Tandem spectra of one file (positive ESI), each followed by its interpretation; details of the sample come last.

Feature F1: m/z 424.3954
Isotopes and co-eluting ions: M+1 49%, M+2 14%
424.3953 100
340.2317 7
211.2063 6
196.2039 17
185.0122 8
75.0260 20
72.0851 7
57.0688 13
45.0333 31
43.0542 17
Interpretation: Low-mass fragments fit 45.0333 C2H5O+, 43.0542 C3H7+. No formula scored well. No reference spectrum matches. Retention 18.4 min. Collision energy 20.

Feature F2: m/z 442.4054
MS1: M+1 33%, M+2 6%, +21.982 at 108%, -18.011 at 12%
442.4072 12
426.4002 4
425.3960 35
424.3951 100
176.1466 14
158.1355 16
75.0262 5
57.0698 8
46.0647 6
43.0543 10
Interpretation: Precursor loses H2O to 424.3951. Low-mass fragments fit 57.0698 C4H9+, 46.0647 C2H8N+, 43.0543 C3H7+. No formula scored well. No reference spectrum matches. Retention 18.5 min. Collision energy 20.

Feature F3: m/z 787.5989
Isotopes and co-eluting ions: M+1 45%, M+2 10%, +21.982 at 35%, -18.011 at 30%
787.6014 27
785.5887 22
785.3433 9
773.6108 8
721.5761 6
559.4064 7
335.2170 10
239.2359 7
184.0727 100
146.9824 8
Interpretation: Composition C44H85NO8P+; not identified further. Likely class: Glycerophospholipids. What was isolated is the M+1 isotope of that ion. Estimated probability 0.97. Retention 18.5 min. Collision energy 20.

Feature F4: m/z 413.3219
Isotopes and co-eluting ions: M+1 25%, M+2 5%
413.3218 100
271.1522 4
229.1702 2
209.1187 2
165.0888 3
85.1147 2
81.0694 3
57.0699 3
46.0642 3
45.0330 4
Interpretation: Low-mass fragments fit 81.0694 C6H9+, 57.0699 C4H9+, 45.0330 C2H5O+. No formula scored well. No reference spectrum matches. Retention 18.5 min. Collision energy 20.

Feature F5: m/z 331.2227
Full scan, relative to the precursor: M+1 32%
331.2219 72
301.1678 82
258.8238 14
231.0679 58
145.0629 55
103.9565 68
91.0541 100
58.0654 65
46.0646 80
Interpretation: Low-mass fragments fit 91.0541 C7H7+, 58.0654 C3H8N+, 46.0646 C2H8N+. No formula scored well. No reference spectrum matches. Retention 18.5 min. Collision energy 20.

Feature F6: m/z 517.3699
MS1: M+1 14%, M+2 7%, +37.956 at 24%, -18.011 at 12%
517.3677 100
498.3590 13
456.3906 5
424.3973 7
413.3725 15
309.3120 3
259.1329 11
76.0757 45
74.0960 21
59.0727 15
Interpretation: Low-mass fragments fit 76.0757 C3H10NO+, 74.0960 C4H12N+. No formula scored well. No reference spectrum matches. Retention 18.5 min. Collision energy 20.

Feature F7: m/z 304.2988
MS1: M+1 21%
304.2974 27 C21H38N+ precursor
212.2375 10
187.1105 15
116.0518 25
108.1060 4
59.0675 23
58.9484 8
58.0645 100 C3H8N+
55.0540 23 C4H7+
44.0502 13 C2H6N+
Interpretation: Tentatively Benzododecinium, CCCCCCCCCCCC[N+](C)(C)Cc1ccccc1 or a related isomer (C21H38N, [M]+). Estimated probability 0.63. Retention 18.5 min. Collision energy 20.
Chance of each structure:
Benzododecinium, CCCCCCCCCCCC[N+](C)(C)Cc1ccccc1 as [M]+ (63%)
CC(C)C1=C(CCN(C)C)C(C(C)C)C(C2CCCCC2)=C1 as [M+H]+ (4%)
not listed (33%)

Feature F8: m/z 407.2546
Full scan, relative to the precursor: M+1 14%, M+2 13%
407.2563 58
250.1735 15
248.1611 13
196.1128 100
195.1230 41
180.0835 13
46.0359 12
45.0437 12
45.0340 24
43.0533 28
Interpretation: Composition C30H32N+; not identified further. What was isolated is the M+1 isotope of that ion. Retention 18.6 min. Collision energy 20.

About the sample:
Source: Homo sapiens
Mass spectrometer: Bruker TIMS tof MS
Sample: material: urine; extract: FASP residue (concentrate); chromatography: Reversed phase; Bruker Intensity Solo 1.8 C18-2 (2.1 × 100 mm 1.8 μm 90 Å)
Project: Evaluation of FASP protocol for a mass spectrometry based multiomics analysis of urine sample
